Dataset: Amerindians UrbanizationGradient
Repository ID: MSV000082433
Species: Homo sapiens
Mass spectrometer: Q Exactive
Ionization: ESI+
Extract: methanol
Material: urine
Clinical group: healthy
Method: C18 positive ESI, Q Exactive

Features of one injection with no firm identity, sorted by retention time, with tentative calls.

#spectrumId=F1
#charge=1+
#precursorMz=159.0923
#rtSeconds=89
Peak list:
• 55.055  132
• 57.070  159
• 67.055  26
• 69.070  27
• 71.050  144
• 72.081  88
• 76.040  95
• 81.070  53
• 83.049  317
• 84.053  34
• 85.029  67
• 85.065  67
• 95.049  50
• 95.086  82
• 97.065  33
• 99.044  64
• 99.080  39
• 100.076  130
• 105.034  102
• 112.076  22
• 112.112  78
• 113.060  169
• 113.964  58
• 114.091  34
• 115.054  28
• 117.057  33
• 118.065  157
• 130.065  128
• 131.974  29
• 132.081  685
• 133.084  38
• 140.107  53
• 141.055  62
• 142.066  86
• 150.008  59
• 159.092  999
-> Tentative composition C10H11N2+. A better scan would help confirm this.

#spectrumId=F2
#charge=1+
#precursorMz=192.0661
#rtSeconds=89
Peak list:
• 91.054  27
• 128.107  74
• 146.060  999 (C9H8NO+)
• 147.064  40
• 162.055  29
• 163.059  137
• 192.067  84 (precursor)
-> Likely formula C10H9NO3 ([M+H]+, ion C10H10NO3+).
Chance of each structure for C10H9NO3 [M+H]+: 2-oxo-1,2,3,4-tetrahydroquinoline-4-carboxylic acid, O=C(O)C1CC(O)=Nc2ccccc21 10%; none of these 90%

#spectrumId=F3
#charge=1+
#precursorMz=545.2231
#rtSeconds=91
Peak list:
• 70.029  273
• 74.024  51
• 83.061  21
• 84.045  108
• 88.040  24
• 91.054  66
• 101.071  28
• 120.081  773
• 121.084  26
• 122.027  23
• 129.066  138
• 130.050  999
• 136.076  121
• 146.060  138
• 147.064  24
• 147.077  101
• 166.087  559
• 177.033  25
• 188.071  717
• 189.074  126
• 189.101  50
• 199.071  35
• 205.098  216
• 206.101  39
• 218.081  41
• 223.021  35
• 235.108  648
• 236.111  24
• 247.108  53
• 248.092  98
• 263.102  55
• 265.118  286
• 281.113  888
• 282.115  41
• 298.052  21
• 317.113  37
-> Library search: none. No confident formula. Low-mass fragments fit 147.077 C5H11N2O3+, 130.050 C5H8NO3+, 129.066 C5H9N2O2+, 120.081 C8H10N+, 91.054 C7H7+, 84.045 C4H6NO+, 74.024 C2H4NO2+, 70.029 C3H4NO+. Commonly read as 120.081 (phenylalanine immonium), though other structures fit.

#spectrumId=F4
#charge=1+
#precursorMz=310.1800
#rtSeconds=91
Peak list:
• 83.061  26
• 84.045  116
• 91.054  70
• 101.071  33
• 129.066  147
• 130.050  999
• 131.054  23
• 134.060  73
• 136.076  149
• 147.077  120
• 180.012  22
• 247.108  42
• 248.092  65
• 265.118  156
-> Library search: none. Tentative formulas, best first: C12H28N3O4S+ 0.36. Low-mass fragments fit 147.077 C5H11N2O3+, 91.054 C7H7+, 84.045 C4H6NO+.

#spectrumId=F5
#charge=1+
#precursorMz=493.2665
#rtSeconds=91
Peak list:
• 70.066  47 (C4H8N+)
• 86.097  409 (C5H12N+)
• 116.071  999 (C5H10NO2+)
• 117.074  22
• 130.050  34
• 229.155  846 (C11H21N2O3+)
• 230.159  53
-> Tentative composition C24H37N4O7+.

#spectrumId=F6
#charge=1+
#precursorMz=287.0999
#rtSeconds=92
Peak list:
• 69.070  6
• 81.070  30 (C6H9+)
• 83.061  20 (C4H7N2+)
• 84.045  68 (C4H6NO+)
• 85.029  9 (C4H5O2+)
• 95.086  68 (C7H11+)
• 97.065  6
• 99.081  167 (C6H11O+)
• 101.071  37 (C4H9N2O+)
• 102.055  20 (C4H8NO2+)
• 116.071  6
• 123.053  154 (C4H8N2NaO+)
• 123.081  71 (C8H11O+)
• 124.037  9 (C4H7NNaO2+)
• 124.076  6
• 129.066  75 (C5H9N2O2+)
• 130.050  203 (C5H8NO3+)
• 140.107  20 (C8H14NO+)
• 141.091  53 (C8H13O2+)
• 147.077  92 (C5H11N2O3+)
• 151.048  65 (C5H8N2NaO2+)
• 152.032  75 (C5H7NNaO3+)
• 158.118  48
• 159.042  17 (C8H8NaO2+)
• 169.059  61 (C5H10N2NaO3+)
• 224.128  8
• 241.095  8
• 241.156  8
• 242.079  33 (C12H13NNaO3+)
• 242.139  10
• 252.123  11
• 269.090  8
• 269.150  22
• 270.074  218 (C13H13NNaO4+)
• 271.078  12
• 287.100  999 (precursor)
-> Tentatively Phenylacetylglutamine, NC(=O)CCC(NC(=O)Cc1ccccc1)C(=O)O (C13H16N2O4, [M+Na]+). Class: Carboxylic acids and derivatives.
Chance of each structure for C13H16N2O4 [M+Na]+: Phenylacetylglutamine, NC(=O)CCC(NC(=O)Cc1ccccc1)C(=O)O 65%; none of these 35%

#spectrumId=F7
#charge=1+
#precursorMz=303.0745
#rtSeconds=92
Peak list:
• 57.034  35
• 60.081  188 (C3H10N+)
• 81.070  106 (C6H9+)
• 84.045  39
• 85.029  999 (C4H5O2+)
• 86.032  59
• 95.086  158 (C7H11+)
• 103.039  59 (C4H7O3+)
• 113.060  38
• 123.081  129 (C8H11O+)
• 125.060  67 (C7H9O2+)
• 129.066  35
• 130.050  60 (C5H8NO3+ (*C(CCC(N)=O)C(=O)O))
• 141.055  21
• 141.091  70 (C8H13O2+)
• 143.071  52 (C7H11O3+)
• 144.102  51 (C7H14NO2+)
• 161.081  21
• 197.081  65 (C10H13O4+)
• 225.112  64
• 227.091  24
• 229.073  36
• 243.086  33
• 245.102  30
• 303.074  173 (precursor)
-> Likely Phenylacetylglutamine, NC(=O)CCC(NC(=O)Cc1ccccc1)C(=O)O (C13H16N2O4, [M+K]+). Class: Carboxylic acids and derivatives. This ion alone may not settle the call.

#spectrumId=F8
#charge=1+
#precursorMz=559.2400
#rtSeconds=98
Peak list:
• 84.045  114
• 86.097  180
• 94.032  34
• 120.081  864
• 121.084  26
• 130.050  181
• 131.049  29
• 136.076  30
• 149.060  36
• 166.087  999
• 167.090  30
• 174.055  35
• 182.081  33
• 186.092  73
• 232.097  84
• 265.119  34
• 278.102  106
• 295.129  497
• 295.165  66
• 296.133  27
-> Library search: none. No confident formula. Low-mass fragments fit 130.050 C5H8NO3+, 120.081 C8H10N+, 86.097 C5H12N+, 84.045 C4H6NO+. Commonly read as 120.081 (phenylalanine immonium), 86.097 (leucine or isoleucine immonium), though other structures fit.

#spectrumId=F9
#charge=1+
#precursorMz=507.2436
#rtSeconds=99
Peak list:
• 69.070  45 (C5H9+)
• 83.061  39
• 84.045  129 (C4H6NO+)
• 91.054  39
• 97.065  32
• 101.071  48 (C4H9N2O+)
• 114.092  66 (C6H12NO+)
• 129.066  194 (C5H9N2O2+)
• 130.050  999 (C5H8NO3+)
• 131.054  24
• 136.076  72 (C8H10NO+)
• 147.077  176 (C5H11N2O3+)
• 197.129  28
• 225.124  24
• 226.108  85 (C11H16NO4+)
• 243.134  232 (C11H19N2O4+)
• 247.108  21
• 248.092  38
• 265.118  109 (C13H17N2O4+)
-> Tentative composition C22H36N4NaO8+. This ion alone may not settle the call.

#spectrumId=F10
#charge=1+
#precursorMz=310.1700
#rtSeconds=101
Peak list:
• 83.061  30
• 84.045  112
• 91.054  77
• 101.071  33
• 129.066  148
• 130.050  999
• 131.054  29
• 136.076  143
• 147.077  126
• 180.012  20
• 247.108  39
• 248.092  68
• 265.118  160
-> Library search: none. No confident formula. Low-mass fragments fit 91.054 C7H7+, 84.045 C4H6NO+.

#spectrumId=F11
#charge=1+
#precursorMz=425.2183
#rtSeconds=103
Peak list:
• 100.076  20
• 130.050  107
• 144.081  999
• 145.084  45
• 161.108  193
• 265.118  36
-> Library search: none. Tentative formulas, best first: C23H29N4O4+ 0.57. Top candidate: [M+H]+ of C23H28N4O4. Assuming C23H29N4O4+: peaks explained: 161.108 C10H13N2+, 144.081 C10H10N+, 130.050 C5H8NO3+.

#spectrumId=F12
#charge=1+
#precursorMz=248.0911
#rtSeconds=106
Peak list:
• 83.061  45
• 84.045  668 (C4H6NO+)
• 85.029  161 (C4H5O2+)
• 85.048  32
• 86.032  72
• 91.054  415 (C7H7+)
• 92.058  37
• 101.071  36
• 102.055  179 (C4H8NO2+)
• 107.086  25
• 129.066  97
• 130.050  999 (C5H8NO3+)
• 131.054  31
• 136.076  488 (C8H10NO+)
• 137.079  79
• 188.100  27
-> [M+H-H2O]+ of C13H15NO5; a weak lead is N-Phenylacetylglutamic acid, O=C(O)CCC(NC(=O)Cc1ccccc1)C(=O)O or something close to it. Class: Carboxylic acids and derivatives.
Chance of each structure for C13H15NO5 [M+H-H2O]+: N-Phenylacetylglutamic acid, O=C(O)CCC(NC(=O)Cc1ccccc1)C(=O)O 45%; none of these 55%

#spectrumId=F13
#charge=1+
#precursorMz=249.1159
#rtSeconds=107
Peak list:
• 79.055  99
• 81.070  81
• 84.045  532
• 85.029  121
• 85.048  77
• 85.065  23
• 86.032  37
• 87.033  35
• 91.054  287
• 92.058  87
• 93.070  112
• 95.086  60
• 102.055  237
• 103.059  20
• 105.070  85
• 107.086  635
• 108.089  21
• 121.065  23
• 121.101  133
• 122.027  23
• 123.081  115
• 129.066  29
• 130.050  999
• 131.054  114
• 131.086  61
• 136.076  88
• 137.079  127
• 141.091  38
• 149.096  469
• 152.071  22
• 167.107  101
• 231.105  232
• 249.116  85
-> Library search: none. No confident formula. Precursor loses H2O to 231.105. Low-mass fragments fit 131.086 C10H11+, 121.101 C9H13+, 107.086 C8H11+, 105.070 C8H9+, 95.086 C7H11+, 93.070 C7H9+, 91.054 C7H7+, 85.029 C4H5O2+, 81.070 C6H9+, 79.055 C6H7+. Commonly read as 91.054 (benzyl or tropylium), though other structures fit.

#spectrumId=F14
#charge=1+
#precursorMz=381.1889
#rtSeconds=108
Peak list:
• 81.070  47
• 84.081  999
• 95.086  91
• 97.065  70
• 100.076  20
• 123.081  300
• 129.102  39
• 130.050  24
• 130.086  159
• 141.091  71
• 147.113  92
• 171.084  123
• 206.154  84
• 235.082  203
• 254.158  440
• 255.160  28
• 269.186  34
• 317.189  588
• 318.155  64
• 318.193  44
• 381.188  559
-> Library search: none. No confident formula. Low-mass fragments fit 147.113 C6H15N2O2+, 95.086 C7H11+, 84.081 C5H10N+. Commonly read as 84.081 (lysine or pipecolate immonium), though other structures fit.

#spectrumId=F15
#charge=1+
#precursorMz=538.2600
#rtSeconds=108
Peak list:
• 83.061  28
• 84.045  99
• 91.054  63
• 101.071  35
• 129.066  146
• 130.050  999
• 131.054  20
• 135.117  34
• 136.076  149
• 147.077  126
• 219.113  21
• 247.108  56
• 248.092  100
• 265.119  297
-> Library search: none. No confident formula. Low-mass fragments fit 147.077 C5H11N2O3+, 136.076 C8H10NO+, 130.050 C5H8NO3+, 129.066 C5H9N2O2+, 91.054 C7H7+, 84.045 C4H6NO+.

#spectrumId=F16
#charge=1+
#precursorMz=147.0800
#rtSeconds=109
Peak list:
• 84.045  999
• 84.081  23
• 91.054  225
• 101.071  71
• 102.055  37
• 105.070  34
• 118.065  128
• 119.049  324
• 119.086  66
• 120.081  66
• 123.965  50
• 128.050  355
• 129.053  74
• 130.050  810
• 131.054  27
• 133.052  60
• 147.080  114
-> Composition C10H11O+; not identified further. A better scan would help confirm this.
